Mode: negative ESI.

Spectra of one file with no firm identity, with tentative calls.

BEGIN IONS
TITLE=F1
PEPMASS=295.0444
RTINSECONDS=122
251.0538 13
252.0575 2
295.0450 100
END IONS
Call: Ion C13H11O8-, likely [M-H]- of C13H12O8; structure open. Estimated probability 0.73.
Peak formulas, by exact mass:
  295.0450: C13H11O8- (precursor)
  251.0538: C12H11O6- (loss of CO2)

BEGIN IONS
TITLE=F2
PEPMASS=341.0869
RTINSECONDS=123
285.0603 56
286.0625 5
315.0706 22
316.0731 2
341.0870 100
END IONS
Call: Tentative formulas, best first: C15H17O9- (score 0.79, explains 72%). The first would be C15H18O9 as [M-H]-. Assuming C15H17O9-: peaks explained: 315.0706 C13H15O9-, 285.0603 C12H13O8-.

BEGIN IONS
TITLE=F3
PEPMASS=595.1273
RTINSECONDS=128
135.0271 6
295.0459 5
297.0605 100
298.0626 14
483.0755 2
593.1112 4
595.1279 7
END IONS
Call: Tentative composition C26H27O16-. Estimated probability 0.83.
Peak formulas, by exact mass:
  595.1279: C26H27O16- (precursor)
  297.0605: C13H13O8-

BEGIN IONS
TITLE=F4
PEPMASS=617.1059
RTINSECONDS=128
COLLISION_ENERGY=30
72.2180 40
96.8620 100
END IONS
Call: Tentative composition C26H26NaO16-. This ion alone may not settle the call. Some main peaks are unassigned, so the spectrum may be mixed.

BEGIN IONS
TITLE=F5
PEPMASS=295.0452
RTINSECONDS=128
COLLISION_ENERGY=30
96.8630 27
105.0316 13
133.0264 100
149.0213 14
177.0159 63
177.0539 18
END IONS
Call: Tentative composition C13H11O8-. A better scan would help confirm this. Some main peaks are unassigned, so the spectrum may be mixed.

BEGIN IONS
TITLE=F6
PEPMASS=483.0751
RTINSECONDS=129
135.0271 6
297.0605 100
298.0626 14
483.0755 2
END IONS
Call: Tentative formulas, best first: C14H20N4O13P- (score 0.19, explains 93%).

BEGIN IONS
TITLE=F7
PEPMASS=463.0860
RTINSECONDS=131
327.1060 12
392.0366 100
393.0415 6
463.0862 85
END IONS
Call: Tentative composition C21H19O12-. Estimated probability 0.54.
Peak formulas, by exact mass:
  463.0862: C21H19O12- (precursor)
  392.0366: C17H12O11-•

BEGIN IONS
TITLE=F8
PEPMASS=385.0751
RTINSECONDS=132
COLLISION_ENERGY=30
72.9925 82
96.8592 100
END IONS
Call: Tentative composition C16H17O11-. A better scan would help confirm this. Some main peaks are unassigned, so the spectrum may be mixed.

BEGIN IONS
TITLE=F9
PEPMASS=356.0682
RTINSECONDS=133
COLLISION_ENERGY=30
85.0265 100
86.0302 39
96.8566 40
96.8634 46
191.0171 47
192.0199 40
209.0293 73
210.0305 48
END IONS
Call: Ion formula C15H15O10-; adduct and structure open. What was isolated is the M+1 isotope of that ion.

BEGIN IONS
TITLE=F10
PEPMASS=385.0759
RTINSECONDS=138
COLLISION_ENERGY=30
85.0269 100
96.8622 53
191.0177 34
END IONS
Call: Tentative composition C16H17O11-. A better scan would help confirm this. Some main peaks are unassigned, so the spectrum may be mixed.

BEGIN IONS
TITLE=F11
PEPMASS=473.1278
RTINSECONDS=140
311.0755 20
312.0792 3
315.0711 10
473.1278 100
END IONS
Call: Tentative composition C20H25O13-. Estimated probability 0.64.
Peak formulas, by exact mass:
  473.1278: C20H25O13- (precursor)
  315.0711: C13H15O9- (loss of C7H10O4)
  311.0755: C14H15O8- (loss of C6H10O5)

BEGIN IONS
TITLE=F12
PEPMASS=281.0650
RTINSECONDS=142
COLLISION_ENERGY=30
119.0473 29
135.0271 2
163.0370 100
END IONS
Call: Tentative composition C13H13O7-. A better scan would help confirm this. Some main peaks are unassigned, so the spectrum may be mixed.

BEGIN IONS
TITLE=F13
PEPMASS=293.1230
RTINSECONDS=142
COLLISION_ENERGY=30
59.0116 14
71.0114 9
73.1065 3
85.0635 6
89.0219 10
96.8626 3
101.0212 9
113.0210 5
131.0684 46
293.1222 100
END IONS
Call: Tentative formulas, best first: C13H17N4O4- (score 0.13, explains 87%). Precursor loses C6H10O5 to 131.0684.

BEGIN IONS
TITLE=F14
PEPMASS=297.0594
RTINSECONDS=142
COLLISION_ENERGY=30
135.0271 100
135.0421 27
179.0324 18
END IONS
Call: Tentative composition C13H13O8-. Possibly formed in the source. Some main peaks are unassigned, so the spectrum may be mixed.

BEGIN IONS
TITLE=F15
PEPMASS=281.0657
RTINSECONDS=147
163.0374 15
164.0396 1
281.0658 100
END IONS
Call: Tentative composition C13H13O7-. Estimated probability 0.79.
Peak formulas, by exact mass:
  281.0658: C13H13O7- (precursor)
  163.0374: C9H7O3- (loss of C4H6O4)

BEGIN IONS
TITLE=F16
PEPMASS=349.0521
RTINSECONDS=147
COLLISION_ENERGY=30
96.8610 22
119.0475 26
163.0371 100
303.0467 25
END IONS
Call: Tentative composition C14H14NaO9-. This ion alone may not settle the call. Estimated probability 0.71.
Peak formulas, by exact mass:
  303.0467: C13H12NaO7- (loss of CH2O2)
  163.0371: C7H8NaO3- (loss of C7H6O6)
  119.0475: C6H8NaO-

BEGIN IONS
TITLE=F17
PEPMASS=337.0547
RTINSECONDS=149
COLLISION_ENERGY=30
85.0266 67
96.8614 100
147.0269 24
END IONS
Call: Tentative composition C15H13O9-. This ion alone may not settle the call. Some main peaks are unassigned, so the spectrum may be mixed.

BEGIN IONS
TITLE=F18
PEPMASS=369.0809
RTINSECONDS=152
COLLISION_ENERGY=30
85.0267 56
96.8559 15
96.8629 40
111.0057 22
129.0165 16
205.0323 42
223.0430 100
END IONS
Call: Tentative composition C16H17O10-. A better scan would help confirm this. Some main peaks are unassigned, so the spectrum may be mixed.

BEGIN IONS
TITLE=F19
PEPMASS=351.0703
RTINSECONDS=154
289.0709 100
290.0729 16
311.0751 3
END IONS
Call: Tentative composition C16H15O9-. This ion alone may not settle the call. Estimated probability 0.71.
Peak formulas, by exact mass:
  289.0709: C15H13O6- (loss of CH2O3)

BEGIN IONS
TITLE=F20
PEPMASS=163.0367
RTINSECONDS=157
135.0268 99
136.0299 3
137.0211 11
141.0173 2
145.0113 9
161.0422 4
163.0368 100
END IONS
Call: Tentative composition C5H3N6O-.

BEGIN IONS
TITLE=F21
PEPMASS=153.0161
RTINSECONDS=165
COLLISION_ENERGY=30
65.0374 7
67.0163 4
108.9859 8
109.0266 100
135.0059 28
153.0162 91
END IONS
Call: Precursor loses H2O to 135.0059, CO2 to 109.0266.

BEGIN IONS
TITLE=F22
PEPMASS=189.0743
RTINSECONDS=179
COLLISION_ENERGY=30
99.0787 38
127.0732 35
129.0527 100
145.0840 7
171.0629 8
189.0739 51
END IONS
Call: Tentative composition C8H13O5-. Some main peaks are unassigned, so the spectrum may be mixed.

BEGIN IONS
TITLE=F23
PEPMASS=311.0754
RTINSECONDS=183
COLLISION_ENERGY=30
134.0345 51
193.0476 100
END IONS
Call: Ion C14H15O8-, likely [M-H]- of C14H16O8; structure open. Estimated probability 0.80.
Peak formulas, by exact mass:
  193.0476: C10H9O4- (loss of C4H6O4)

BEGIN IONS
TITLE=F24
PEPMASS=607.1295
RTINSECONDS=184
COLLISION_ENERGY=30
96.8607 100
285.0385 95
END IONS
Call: Tentative composition C27H27O16-. A better scan would help confirm this. Some main peaks are unassigned, so the spectrum may be mixed.

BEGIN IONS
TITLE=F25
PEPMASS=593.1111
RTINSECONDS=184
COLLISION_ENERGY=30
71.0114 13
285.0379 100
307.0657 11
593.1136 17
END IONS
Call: Tentative composition C26H25O16-. Estimated probability 0.55.
Peak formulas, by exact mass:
  593.1136: C26H25O16- (precursor)
  307.0657: C11H15O10-
  285.0379: C15H9O6-
Chance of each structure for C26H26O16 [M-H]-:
  22% O=C(O)C1OC(Oc2c(-c3ccc(O)cc3)oc3cc(O)cc(O)c3c2=O)C(OC2OCC(O)(CO)C2O)C(O)C1O
  78% none of these

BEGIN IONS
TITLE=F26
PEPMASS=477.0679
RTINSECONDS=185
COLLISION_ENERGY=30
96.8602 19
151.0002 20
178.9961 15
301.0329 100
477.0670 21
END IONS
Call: Tentatively Quercetin 7-glucuronide, O=C(O)C1OC(Oc2cc(O)c3c(=O)c(O)c(-c4ccc(O)c(O)c4)oc3c2)C(O)C(O)C1O or a related isomer (C21H18O13, [M-H]-). Estimated probability 0.52.
Peak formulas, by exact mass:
  477.0670: C21H17O13- (precursor)
  301.0329: C15H9O7- (loss of C6H8O6)
Chance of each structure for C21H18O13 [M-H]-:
  7% Quercetin 7-glucuronide, O=C(O)C1OC(Oc2cc(O)c3c(=O)c(O)c(-c4ccc(O)c(O)c4)oc3c2)C(O)C(O)C1O
  5% Quercetin-3-O-glucuronide, O=C(O)C1OC(Oc2c(-c3ccc(O)c(O)c3)oc3cc(O)cc(O)c3c2=O)C(O)C(O)C1O
  4% Quercetin-4'-glucuronide, O=C(O)C1OC(Oc2ccc(-c3oc4cc(O)cc(O)c4c(=O)c3O)cc2O)C(O)C(O)C1O
  3% quercetin-3'-glucuronide, O=C(O)C1OC(Oc2cc(-c3oc4cc(O)cc(O)c4c(=O)c3O)ccc2O)C(O)C(O)C1O
  81% none of these

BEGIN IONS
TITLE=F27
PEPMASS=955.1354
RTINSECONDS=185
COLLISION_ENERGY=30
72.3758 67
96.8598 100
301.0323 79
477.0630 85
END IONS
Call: Tentative composition C42H35O26-. This ion alone may not settle the call. Some main peaks are unassigned, so the spectrum may be mixed.

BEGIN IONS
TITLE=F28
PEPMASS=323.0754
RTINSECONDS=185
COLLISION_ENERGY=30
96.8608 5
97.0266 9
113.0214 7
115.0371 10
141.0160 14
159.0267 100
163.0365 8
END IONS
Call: Tentative composition C15H15O8-. A better scan would help confirm this. Some main peaks are unassigned, so the spectrum may be mixed.

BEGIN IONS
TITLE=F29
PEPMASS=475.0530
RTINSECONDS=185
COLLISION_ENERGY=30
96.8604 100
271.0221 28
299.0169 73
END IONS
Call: Tentative composition C21H15O13-. A better scan would help confirm this. Estimated probability 0.67.
Chance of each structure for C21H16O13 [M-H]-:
  23% Ellagic acid acetyl-arabinoside, CC(=O)OC1COC(Oc2cc3c(=O)oc4c(O)c(O)cc5c(=O)oc(c2O)c3c45)C(O)C1O
  77% none of these

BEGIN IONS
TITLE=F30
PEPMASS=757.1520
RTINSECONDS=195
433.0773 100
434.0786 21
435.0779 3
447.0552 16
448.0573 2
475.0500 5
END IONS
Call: Tentative formulas, best first: C35H34O17P- (score 0.28, explains 100%).
